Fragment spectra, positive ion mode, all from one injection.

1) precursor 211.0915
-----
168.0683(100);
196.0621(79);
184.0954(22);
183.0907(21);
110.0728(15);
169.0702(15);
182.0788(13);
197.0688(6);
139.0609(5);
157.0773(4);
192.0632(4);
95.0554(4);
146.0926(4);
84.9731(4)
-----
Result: Ion formula probably C10H15N2OS+. This ion alone may not settle the call. Much of the strong signal is not assigned to this ion. Retention time: 1.7 min.

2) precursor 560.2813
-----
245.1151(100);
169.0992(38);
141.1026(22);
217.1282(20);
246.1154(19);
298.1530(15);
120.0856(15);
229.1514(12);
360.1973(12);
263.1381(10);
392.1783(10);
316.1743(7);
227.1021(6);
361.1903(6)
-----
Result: Likely CC(N)C(=O)N1CCCC1C(=O)NC(Cc1ccccc1)C(=O)N1CCCC1C(=O)NC(CCC(=O)O)C(=O)O or a close isomer (C27H37N5O8, [M+H]+). Estimated probability 0.74. Retention time: 2.3 min.
Peak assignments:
- 141.1026: C7H13N2O+
- 169.0992: C13H13+
- 217.1282: C8H17N4O3+
- 227.1021: C10H15N2O4+
- 263.1381: C14H19N2O3+
Chance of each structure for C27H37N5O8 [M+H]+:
- CC(N)C(=O)N1CCCC1C(=O)NC(Cc1ccccc1)C(=O)N1CCCC1C(=O)NC(CCC(=O)O)C(=O)O, p=74%
- none of these, p=26%

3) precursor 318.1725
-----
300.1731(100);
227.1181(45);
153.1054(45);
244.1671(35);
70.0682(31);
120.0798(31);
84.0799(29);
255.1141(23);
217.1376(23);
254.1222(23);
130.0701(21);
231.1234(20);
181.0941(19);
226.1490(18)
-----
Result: Ion formula probably C18H24NO4+. This scan alone may not settle the call. Much of the strong signal is not assigned to this ion. Retention time: 2.1 min.

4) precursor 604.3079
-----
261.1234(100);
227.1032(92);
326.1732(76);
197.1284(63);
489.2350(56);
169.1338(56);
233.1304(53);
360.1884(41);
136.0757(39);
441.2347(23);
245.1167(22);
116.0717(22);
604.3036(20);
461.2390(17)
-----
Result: Likely beta-casochemotide-1, CC(C)C(NC(=O)C1CCCN1C(=O)C(N)Cc1ccc(O)cc1)C(=O)NC(CCC(=O)O)C(=O)N1CCCC1C(=O)O or a close isomer (C29H41N5O9, [M+H]+). Likely class: Polypeptides. Estimated probability 0.72. Retention time: 2.3 min.
Peak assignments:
- 116.0717: C5H10NO2+
- 136.0757: C8H10NO+
- 169.1338: C9H17N2O+
- 197.1284: C10H17N2O2+
- 227.1032: C10H15N2O4+
- 245.1167: C15H17O3+
- 261.1234: C14H17N2O3+
- 489.2350: C24H33N4O7+
- 604.3036: precursor
Chance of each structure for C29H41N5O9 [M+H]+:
- beta-casochemotide-1, CC(C)C(NC(=O)C1CCCN1C(=O)C(N)Cc1ccc(O)cc1)C(=O)NC(CCC(=O)O)C(=O)N1CCCC1C(=O)O, p=72%
- none of these, p=28%

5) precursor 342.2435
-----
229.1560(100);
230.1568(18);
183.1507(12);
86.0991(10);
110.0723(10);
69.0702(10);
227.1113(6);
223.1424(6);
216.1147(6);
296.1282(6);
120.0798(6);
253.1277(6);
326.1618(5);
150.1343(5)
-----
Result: C17H32N3O4+; most likely C17H31N3O4 as [M+H]+. No structure assigned. This scan alone may not settle the call. Estimated probability 0.79. Retention time: 2.4 min.
Peak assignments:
- 69.0702: C5H9+
- 110.0723: C5H8N3+
- 120.0798: C8H10N+
- 183.1507: C10H19N2O+
- 223.1424: C12H19N2O2+
Chance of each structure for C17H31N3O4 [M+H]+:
- diprotin A, CCC(C)C(N)C(=O)N1CCCC1C(=O)NC(C(=O)O)C(C)CC, p=29%
- Ile-Pro-Leu, CCC(C)C(N)C(=O)N1CCCC1C(=O)NC(CC(C)C)C(=O)O, p=4%
- none of these, p=67%

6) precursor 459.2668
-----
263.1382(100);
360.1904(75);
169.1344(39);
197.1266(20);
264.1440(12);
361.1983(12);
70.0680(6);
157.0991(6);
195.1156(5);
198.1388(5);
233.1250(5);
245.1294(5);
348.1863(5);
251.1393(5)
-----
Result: Ion formula probably C24H35N4O5+. This scan alone may not settle the call. Estimated probability 0.82. Retention time: 2.5 min.
Peak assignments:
- 169.1344: C9H17N2O+
- 195.1156: C15H15+
- 233.1250: C8H17N4O4+
- 245.1294: C14H17N2O2+
- 251.1393: C13H19N2O3+
- 263.1382: C14H19N2O3+
- 360.1904: C19H26N3O4+ loss of C5H9NO
Chance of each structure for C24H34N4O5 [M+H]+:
- CC(C)C(N)C(=O)N1CCCC1C(=O)N1CCCC1C(=O)NC(Cc1ccccc1)C(=O)O (in silico), p=8%
- CC(C)C(NC(=O)C1CCCN1)C(=O)N1CCCC1C(=O)NC(Cc1ccccc1)C(=O)O (in silico), p=4%
- none of these, p=88%

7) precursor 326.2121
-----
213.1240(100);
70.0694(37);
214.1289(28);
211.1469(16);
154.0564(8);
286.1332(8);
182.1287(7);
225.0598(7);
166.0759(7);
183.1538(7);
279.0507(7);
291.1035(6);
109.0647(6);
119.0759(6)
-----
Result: C16H28N3O4+; most likely C16H27N3O4 as [M+H]+. No structure assigned. This scan alone may not settle the call. Estimated probability 0.74. Retention time: 1.7 min.
Peak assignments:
- 109.0647: C7H9O+
- 182.1287: C9H16N3O+
- 213.1240: C10H17N2O3+
Chance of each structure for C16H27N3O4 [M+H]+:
- Ile-Pro-Pro, CCC(C)C(N)C(=O)N1CCCC1C(=O)N1CCCC1C(=O)O, p=22%
- Leu-Pro-Pro, CC(C)CC(N)C(=O)N1CCCC1C(=O)N1CCCC1C(=O)O, p=21%
- Pro-Ile-Pro, CCC(C)C(NC(=O)C1CCCN1)C(=O)N1CCCC1C(=O)O, p=3%
- none of these, p=54%

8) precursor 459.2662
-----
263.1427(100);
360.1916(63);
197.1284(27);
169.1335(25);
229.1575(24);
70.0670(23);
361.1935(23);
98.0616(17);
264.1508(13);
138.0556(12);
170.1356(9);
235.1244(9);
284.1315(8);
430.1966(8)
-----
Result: Ion formula probably C24H35N4O5+. This scan alone may not settle the call. Estimated probability 0.76. Retention time: 2.4 min.
Peak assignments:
- 70.0670: C4H8N+
- 98.0616: C5H8NO+
- 138.0556: C7H8NO2+
- 169.1335: C9H17N2O+
- 197.1284: C10H17N2O2+
- 229.1575: C16H21O+
- 235.1244: C16H15N2+
- 263.1427: C19H19O+
- 264.1508: C17H18N3+
- 360.1916: C19H26N3O4+ loss of C5H9NO
Chance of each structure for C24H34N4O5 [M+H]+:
- CC(C)C(N)C(=O)N1CCCC1C(=O)N1CCCC1C(=O)NC(Cc1ccccc1)C(=O)O (in silico), p=8%
- CC(C)C(NC(=O)C1CCCN1)C(=O)N1CCCC1C(=O)NC(Cc1ccccc1)C(=O)O (in silico), p=3%
- none of these, p=89%

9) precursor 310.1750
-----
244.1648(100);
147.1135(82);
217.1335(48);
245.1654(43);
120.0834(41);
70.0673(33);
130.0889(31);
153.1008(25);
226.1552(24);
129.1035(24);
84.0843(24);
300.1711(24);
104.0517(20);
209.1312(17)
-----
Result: Ion formula probably C15H24N3O4+. The call may need more than this one scan. Estimated probability 0.72. Retention time: 2.4 min.
Peak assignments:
- 129.1035: C6H13N2O+
- 147.1135: C6H15N2O2+
- 153.1008: C8H13N2O+
- 217.1335: C13H17N2O+ loss of C2H7NO3
- 226.1552: C11H20N3O2+ loss of C4H4O2
- 244.1648: C11H22N3O3+ loss of C4H2O
Chance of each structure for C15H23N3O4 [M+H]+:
- Pro-Pro-Pro, O=C(O)C1CCCN1C(=O)C1CCCN1C(=O)C1CCCN1, p=41%
- none of these, p=59%

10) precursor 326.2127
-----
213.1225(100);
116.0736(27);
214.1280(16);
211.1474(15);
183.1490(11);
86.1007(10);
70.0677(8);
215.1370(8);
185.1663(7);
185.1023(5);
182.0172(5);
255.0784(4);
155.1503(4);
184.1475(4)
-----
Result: Ion formula probably C21H28NO2+. This scan alone may not settle the call. Much of the strong signal is not assigned to this ion. Retention time: 2.0 min.

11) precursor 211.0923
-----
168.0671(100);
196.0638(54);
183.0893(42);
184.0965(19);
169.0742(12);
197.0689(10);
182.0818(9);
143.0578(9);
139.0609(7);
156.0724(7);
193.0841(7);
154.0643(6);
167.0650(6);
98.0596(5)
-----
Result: Ion formula probably C10H15N2OS+. This ion alone may not settle the call. Much of the strong signal is not assigned to this ion. Retention time: 1.7 min.

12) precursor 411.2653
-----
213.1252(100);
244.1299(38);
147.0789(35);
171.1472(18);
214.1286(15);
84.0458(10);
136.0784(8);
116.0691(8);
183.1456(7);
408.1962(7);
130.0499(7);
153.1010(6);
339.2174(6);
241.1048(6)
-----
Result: Tentatively CC(C)C(N)C(=O)NC(C(=O)N1CCCC1C(=O)N1CCCC1C(=O)O)C(C)C or a related isomer (C20H34N4O5, [M+H]+). Likely class: Polypeptides. Estimated probability 0.64. Retention time: 1.9 min.
Peak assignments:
- 84.0458: C4H6NO+
- 130.0499: C5H8NO3+
- 153.1010: C8H13N2O+
- 171.1472: C9H19N2O+
- 241.1048: C12H17O5+
- 244.1299: C10H18N3O4+
Chance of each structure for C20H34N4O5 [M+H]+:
- CC(C)C(N)C(=O)NC(C(=O)N1CCCC1C(=O)N1CCCC1C(=O)O)C(C)C, p=64%
- none of these, p=36%

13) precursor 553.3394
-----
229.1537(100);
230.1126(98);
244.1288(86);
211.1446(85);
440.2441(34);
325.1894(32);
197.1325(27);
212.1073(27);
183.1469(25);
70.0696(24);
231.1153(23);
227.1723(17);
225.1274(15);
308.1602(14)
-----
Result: C26H45N6O7+; most likely C26H44N6O7 as [M+H]+. No structure assigned. This scan alone may not settle the call. Estimated probability 0.78. Retention time: 2.3 min.
Peak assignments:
- 197.1325: C15H17+
- 211.1446: C11H19N2O2+
- 212.1073: C14H14NO+
- 225.1274: C16H17O+
- 229.1537: C11H21N2O3+
- 230.1126: C9H16N3O4+
- 244.1288: C10H18N3O4+
- 308.1602: C15H22N3O4+
- 325.1894: C15H25N4O4+
Chance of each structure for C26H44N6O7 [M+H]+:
- CC(C)CC(N)C(=O)N1CCCC1C(=O)NC(C(=O)N1CCCC1C(=O)NC(CCC(N)=O)C(=O)O)C(C)C, p=27%
- CCC(C)C(N)C(=O)N1CCCC1C(=O)NC(C(=O)N1CCCC1C(=O)NC(CCC(N)=O)C(=O)O)C(C)C (in silico), p=6%
- none of these, p=67%

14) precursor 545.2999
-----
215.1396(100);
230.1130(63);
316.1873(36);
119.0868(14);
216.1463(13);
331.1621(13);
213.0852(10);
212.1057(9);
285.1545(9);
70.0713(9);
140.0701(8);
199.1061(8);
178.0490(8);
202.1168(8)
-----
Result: C23H41N6O9+; most likely C23H40N6O9 as [M+H]+. No structure assigned. This scan alone may not settle the call. Estimated probability 0.86. Retention time: 1.8 min.
Peak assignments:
- 119.0868: C9H11+
- 140.0701: C7H10NO2+
- 178.0490: C9H8NO3+
- 212.1057: C14H14NO+
- 215.1396: C10H19N2O3+
- 216.1463: C8H18N5O2+
- 230.1130: C9H16N3O4+
- 331.1621: C13H23N4O6+
Chance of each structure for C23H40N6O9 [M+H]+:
- CC(C)C(NC(=O)C1CCCN1C(=O)C(NC(=O)C(CCC(N)=O)NC(=O)C(N)C(C)O)C(C)O)C(=O)O (in silico), p=18%
- none of these, p=82%

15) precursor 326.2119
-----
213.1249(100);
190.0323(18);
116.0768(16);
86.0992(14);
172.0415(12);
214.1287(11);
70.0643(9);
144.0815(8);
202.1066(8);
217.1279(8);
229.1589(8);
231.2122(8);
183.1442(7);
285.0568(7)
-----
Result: C16H28N3O4+; most likely C16H27N3O4 as [M+H]+. No structure assigned. This scan alone may not settle the call. Estimated probability 0.73. Retention time: 1.9 min.
Peak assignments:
- 70.0643: C4H8N+
- 144.0815: C10H10N+
- 202.1066: C9H16NO4+
Chance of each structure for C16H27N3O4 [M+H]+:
- Ile-Pro-Pro, CCC(C)C(N)C(=O)N1CCCC1C(=O)N1CCCC1C(=O)O, p=24%
- Leu-Pro-Pro, CC(C)CC(N)C(=O)N1CCCC1C(=O)N1CCCC1C(=O)O, p=23%
- none of these, p=53%

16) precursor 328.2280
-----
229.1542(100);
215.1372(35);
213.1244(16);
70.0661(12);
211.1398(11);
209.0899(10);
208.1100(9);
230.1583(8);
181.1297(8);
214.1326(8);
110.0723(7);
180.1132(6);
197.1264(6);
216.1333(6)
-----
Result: Ion formula probably C21H30NO2+. The call may need more than this one scan. Much of the strong signal is not assigned to this ion. Retention time: 2.2 min.

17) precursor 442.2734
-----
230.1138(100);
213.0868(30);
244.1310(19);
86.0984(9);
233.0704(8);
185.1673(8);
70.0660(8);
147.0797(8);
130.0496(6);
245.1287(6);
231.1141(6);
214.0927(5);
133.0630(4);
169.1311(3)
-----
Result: C20H36N5O6+; most likely C20H35N5O6 as [M+H]+. No structure assigned. Estimated probability 0.84. Retention time: 1.7 min.
Peak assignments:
- 70.0660: C4H8N+
- 130.0496: C5H8NO3+
- 147.0797: C10H11O+
- 213.0868: C9H13N2O4+
- 230.1138: C9H16N3O4+
- 233.0704: C15H9N2O+
- 244.1310: C10H18N3O4+
Chance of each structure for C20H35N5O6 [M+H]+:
- CCC(C)C(N)C(=O)NC(C(=O)N1CCCC1C(=O)NC(CC(N)=O)C(=O)O)C(C)C (in silico), p=6%
- CC(C)CC(N)C(=O)NC(C(=O)N1CCCC1C(=O)NC(CC(N)=O)C(=O)O)C(C)C (in silico), p=4%
- none of these, p=90%

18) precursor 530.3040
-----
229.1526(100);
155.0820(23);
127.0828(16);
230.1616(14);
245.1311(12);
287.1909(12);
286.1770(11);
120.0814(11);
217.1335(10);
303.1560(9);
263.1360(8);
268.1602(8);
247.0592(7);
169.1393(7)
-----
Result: C27H40N5O6+; most likely C27H39N5O6 as [M+H]+. No structure assigned. This scan alone may not settle the call. Estimated probability 0.76. Retention time: 2.5 min.
Peak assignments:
- 120.0814: C8H10N+
- 155.0820: C7H11N2O2+
- 217.1335: C13H17N2O+
- 229.1526: C11H21N2O3+
- 230.1616: C9H20N5O2+
- 268.1602: C8H22N5O5+
Chance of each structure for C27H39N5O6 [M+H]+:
- CCC(C)C(NC(=O)C1CCCN1C(=O)CNC(=O)C1CCCN1C(=O)C(N)Cc1ccccc1)C(=O)O, p=26%
- CC(C)CC(NC(=O)C1CCCN1C(=O)CNC(=O)C1CCCN1C(=O)C(N)Cc1ccccc1)C(=O)O (in silico), p=6%
- CCC(C)C(NC(=O)C1CCCN1C(=O)C(Cc1ccccc1)NC(=O)C1CCCN1C(=O)CN)C(=O)O, p=3%
- none of these, p=65%

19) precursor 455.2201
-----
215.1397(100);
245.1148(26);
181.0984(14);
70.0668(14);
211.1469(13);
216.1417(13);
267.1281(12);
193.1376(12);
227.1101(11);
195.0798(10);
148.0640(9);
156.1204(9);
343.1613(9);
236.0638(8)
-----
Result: C20H31N4O8+; most likely C20H30N4O8 as [M+H]+. No structure assigned. This scan alone may not settle the call. Estimated probability 0.82. Retention time: 2.0 min.
Peak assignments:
- 70.0668: C4H8N+
- 181.0984: C9H13N2O2+
- 195.0798: C14H11O+
- 211.1469: C16H19+
- 215.1397: C10H19N2O3+
- 227.1101: C8H19O7+
- 267.1281: C8H19N4O6+
Chance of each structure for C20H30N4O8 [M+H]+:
- CC(C)C(NC(=O)C1CCCN1C(=O)C(CCC(=O)O)NC(=O)C1CCC(=O)N1)C(=O)O (in silico), p=13%
- none of these, p=87%

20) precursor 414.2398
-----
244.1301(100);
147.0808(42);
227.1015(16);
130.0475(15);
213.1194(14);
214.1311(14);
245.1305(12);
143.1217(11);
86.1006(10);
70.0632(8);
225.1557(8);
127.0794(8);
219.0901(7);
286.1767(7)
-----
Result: Ion formula probably C18H32N5O6+. This scan alone may not settle the call. Estimated probability 0.69. Retention time: 1.8 min.
Peak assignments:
- 147.0808: C10H11O+
- 213.1194: C5H17N4O5+
- 214.1311: C8H16N5O2+
- 225.1557: C7H21N4O4+
- 227.1015: C10H15N2O4+
- 244.1301: C10H18N3O4+
- 286.1767: C13H24N3O4+

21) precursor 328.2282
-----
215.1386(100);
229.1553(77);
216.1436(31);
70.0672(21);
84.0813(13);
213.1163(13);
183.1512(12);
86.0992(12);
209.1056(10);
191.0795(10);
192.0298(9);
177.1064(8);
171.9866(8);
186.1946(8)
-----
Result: Ion formula probably C21H30NO2+. The call may need more than this one scan. Much of the strong signal is not assigned to this ion. Retention time: 2.2 min.

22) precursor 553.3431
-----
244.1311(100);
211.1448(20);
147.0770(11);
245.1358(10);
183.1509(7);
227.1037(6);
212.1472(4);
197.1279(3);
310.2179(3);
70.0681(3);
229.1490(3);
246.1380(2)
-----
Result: Tentatively CC(C)CC(N)C(=O)N1CCCC1C(=O)NC(C(=O)N1CCCC1C(=O)NC(CCC(N)=O)C(=O)O)C(C)C or a related isomer (C26H44N6O7, [M+H]+). Estimated probability 0.54. Retention time: 2.2 min.
Peak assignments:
- 147.0770: C5H11N2O3+
- 183.1509: C10H19N2O+
- 211.1448: C11H19N2O2+
Chance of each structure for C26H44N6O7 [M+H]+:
- CC(C)CC(N)C(=O)N1CCCC1C(=O)NC(C(=O)N1CCCC1C(=O)NC(CCC(N)=O)C(=O)O)C(C)C, p=54%
- CCC(C)C(N)C(=O)N1CCCC1C(=O)NC(C(=O)N1CCCC1C(=O)NC(CCC(N)=O)C(=O)O)C(C)C (in silico), p=7%
- none of these, p=39%

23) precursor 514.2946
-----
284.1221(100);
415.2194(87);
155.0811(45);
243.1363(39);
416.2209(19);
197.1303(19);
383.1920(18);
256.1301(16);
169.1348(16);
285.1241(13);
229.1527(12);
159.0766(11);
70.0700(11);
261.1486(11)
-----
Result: C23H40N5O8+; most likely C23H39N5O8 as [M+H]+. No structure assigned. This scan alone may not settle the call. Estimated probability 0.75. Retention time: 2.2 min.
Peak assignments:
- 155.0811: C7H11N2O2+
- 159.0766: C6H11N2O3+
- 169.1348: C9H17N2O+
- 229.1527: C11H21N2O3+
- 261.1486: C16H21O3+
- 415.2194: C18H31N4O7+ loss of C5H9NO

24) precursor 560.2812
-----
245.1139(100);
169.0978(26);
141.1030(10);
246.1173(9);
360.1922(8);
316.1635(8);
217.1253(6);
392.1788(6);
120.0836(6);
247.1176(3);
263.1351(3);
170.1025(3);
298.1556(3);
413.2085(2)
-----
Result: Likely CC(N)C(=O)N1CCCC1C(=O)NC(Cc1ccccc1)C(=O)N1CCCC1C(=O)NC(CCC(=O)O)C(=O)O or a close isomer (C27H37N5O8, [M+H]+). Estimated probability 0.73. Retention time: 2.4 min.
Peak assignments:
- 141.1030: C7H13N2O+
- 169.0978: C8H13N2O2+
- 245.1139: C10H17N2O5+
Chance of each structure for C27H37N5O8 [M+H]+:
- CC(N)C(=O)N1CCCC1C(=O)NC(Cc1ccccc1)C(=O)N1CCCC1C(=O)NC(CCC(=O)O)C(=O)O, p=73%
- none of these, p=27%

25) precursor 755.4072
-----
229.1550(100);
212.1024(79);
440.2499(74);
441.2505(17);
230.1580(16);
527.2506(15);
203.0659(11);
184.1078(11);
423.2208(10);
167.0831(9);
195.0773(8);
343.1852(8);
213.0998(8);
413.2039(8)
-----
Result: C33H55N8O12+; most likely C33H54N8O12 as [M+H]+. No structure assigned. Estimated probability 0.88. Retention time: 2.6 min.
Peak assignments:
- 167.0831: C8H11N2O2+
- 184.1078: C8H14N3O2+
- 195.0773: C9H11N2O3+
- 212.1024: C9H14N3O3+
- 229.1550: C11H21N2O3+

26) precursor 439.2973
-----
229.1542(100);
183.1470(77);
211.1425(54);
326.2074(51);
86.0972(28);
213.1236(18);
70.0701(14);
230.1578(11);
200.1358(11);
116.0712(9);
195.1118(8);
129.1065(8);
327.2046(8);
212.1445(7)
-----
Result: C22H39N4O5+; most likely C22H38N4O5 as [M+H]+. No structure assigned. This scan alone may not settle the call. Estimated probability 0.83. Retention time: 2.3 min.
Peak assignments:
- 86.0972: C5H12N+
- 116.0712: C5H10NO2+
- 183.1470: C10H19N2O+
- 195.1118: C10H15N2O2+
- 213.1236: C10H17N2O3+
- 229.1542: C11H21N2O3+
- 326.2074: C16H28N3O4+
Chance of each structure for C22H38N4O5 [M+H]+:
- CCC(C)C(N)C(=O)N1CCCC1C(=O)NC(CC(C)C)C(=O)N1CCCC1C(=O)O (in silico), p=6%
- CC(C)CC(N)C(=O)N1CCCC1C(=O)NC(CC(C)C)C(=O)N1CCCC1C(=O)O (in silico), p=5%
- CCC(C)C(NC(=O)C1CCCN1C(=O)C(N)CC(C)C)C(=O)N1CCCC1C(=O)O (in silico), p=3%
- none of these, p=86%

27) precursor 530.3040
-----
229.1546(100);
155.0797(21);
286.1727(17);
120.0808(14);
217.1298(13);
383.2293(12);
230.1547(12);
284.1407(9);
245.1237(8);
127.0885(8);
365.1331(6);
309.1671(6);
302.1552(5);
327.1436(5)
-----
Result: Tentatively CCC(C)C(NC(=O)C1CCCN1C(=O)CNC(=O)C1CCCN1C(=O)C(N)Cc1ccccc1)C(=O)O or a related isomer (C27H39N5O6, [M+H]+). Likely class: Polypeptides. Estimated probability 0.52. Retention time: 2.6 min.
Peak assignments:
- 120.0808: C8H10N+
- 217.1298: C8H17N4O3+
- 229.1546: C11H21N2O3+
- 230.1547: C15H20NO+
- 245.1237: C9H17N4O4+
- 327.1436: C17H19N4O3+
Chance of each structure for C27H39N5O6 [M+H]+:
- CCC(C)C(NC(=O)C1CCCN1C(=O)CNC(=O)C1CCCN1C(=O)C(N)Cc1ccccc1)C(=O)O, p=36%
- CC(C)CC(NC(=O)C1CCCN1C(=O)CNC(=O)C1CCCN1C(=O)C(N)Cc1ccccc1)C(=O)O (in silico), p=8%
- CCC(C)C(NC(=O)C1CCCN1C(=O)C(Cc1ccccc1)NC(=O)C1CCCN1C(=O)CN)C(=O)O, p=4%
- none of these, p=52%

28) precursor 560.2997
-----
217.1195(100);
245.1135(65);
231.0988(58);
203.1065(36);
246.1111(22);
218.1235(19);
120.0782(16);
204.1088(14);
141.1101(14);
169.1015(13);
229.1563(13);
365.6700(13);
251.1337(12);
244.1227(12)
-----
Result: C24H42N5O10+; most likely C24H41N5O10 as [M+H]+. No structure assigned. This scan alone may not settle the call. Estimated probability 0.92. Retention time: 2.2 min.
Peak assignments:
- 169.1015: C13H13+
- 203.1065: C13H15O2+
- 217.1195: C9H17N2O4+
- 244.1227: C5H18N5O6+
- 245.1135: C10H17N2O5+
- 251.1337: C8H19N4O5+
Chance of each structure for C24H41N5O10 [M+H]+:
- CCC(C)C(NC(=O)C(CCC(=O)O)NC(=O)C(N)C(C)O)C(=O)N1CCCC1C(=O)NC(C(=O)O)C(C)O (in silico), p=11%
- CC(C)CC(NC(=O)C(CCC(=O)O)NC(=O)C(N)C(C)O)C(=O)N1CCCC1C(=O)NC(C(=O)O)C(C)O (in silico), p=7%
- none of these, p=82%

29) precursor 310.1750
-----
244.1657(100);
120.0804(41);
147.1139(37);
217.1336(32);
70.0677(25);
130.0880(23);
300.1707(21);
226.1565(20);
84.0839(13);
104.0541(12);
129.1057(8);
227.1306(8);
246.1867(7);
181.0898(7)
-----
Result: Ion formula probably C15H24N3O4+. The call may need more than this one scan. Estimated probability 0.78. Retention time: 2.4 min.
Peak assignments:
- 120.0804: C8H10N+
- 130.0880: C6H12NO2+
- 147.1139: C6H15N2O2+
- 217.1336: C13H17N2O+ loss of C2H7NO3
- 226.1565: C11H20N3O2+ loss of C4H4O2
- 244.1657: C11H22N3O3+ loss of C4H2O
Chance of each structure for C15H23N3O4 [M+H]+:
- Pro-Pro-Pro, O=C(O)C1CCCN1C(=O)C1CCCN1C(=O)C1CCCN1, p=47%
- none of these, p=53%

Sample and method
Species: Pseudomonas aeruginosa
MS platform: microTOF LC
Study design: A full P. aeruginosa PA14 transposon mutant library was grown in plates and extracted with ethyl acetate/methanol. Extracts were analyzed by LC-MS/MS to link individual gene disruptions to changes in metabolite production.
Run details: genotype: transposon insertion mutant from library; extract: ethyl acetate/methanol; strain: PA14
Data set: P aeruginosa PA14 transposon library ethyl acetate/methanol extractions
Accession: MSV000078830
